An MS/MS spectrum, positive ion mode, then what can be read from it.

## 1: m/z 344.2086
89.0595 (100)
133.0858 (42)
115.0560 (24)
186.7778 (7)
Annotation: Ion formula probably C14H32NO8+. The selected precursor is its M+2 isotope peak. Estimated probability 0.88. The spectrum may be mixed. Eluted at 1.0 min. CE 50.

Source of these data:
Instrument: Thermo Orbitrap Exploris 240
Run type: blank
Title: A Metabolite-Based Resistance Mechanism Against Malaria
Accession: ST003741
